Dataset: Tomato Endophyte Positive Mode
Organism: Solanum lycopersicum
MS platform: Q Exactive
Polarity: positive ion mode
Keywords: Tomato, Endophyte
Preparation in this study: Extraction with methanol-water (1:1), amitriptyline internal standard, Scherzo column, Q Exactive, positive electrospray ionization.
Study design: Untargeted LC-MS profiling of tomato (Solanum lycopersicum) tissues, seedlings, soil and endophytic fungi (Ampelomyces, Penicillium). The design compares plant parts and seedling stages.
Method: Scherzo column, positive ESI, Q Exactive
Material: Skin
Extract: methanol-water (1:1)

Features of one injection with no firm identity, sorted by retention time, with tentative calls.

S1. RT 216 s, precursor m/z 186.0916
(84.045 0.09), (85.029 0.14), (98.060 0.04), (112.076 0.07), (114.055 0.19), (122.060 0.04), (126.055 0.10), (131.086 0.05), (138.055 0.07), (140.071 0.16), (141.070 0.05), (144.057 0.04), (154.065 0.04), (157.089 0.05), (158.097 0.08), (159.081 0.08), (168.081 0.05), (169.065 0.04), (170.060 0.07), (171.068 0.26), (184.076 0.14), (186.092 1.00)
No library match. Formula: undetermined. Losses from the precursor: H2O to 168.081, HCN to 159.081, CO to 158.097, CH3NO to 141.070. By mass alone: 158.097 C11H12N+, 141.070 C11H9+, 131.086 C10H11+.

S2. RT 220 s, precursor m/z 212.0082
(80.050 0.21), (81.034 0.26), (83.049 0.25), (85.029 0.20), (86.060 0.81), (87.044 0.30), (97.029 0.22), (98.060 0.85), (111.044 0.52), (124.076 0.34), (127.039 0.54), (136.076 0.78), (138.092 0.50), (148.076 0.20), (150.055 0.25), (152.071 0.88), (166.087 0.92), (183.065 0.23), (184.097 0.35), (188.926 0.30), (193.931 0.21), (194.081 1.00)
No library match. Formula: undetermined.

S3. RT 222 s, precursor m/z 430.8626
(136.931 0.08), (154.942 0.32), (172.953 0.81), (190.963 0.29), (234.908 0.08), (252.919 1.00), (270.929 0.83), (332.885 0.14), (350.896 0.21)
Likely inorganic or metal-containing ion. Estimated probability 0.80.
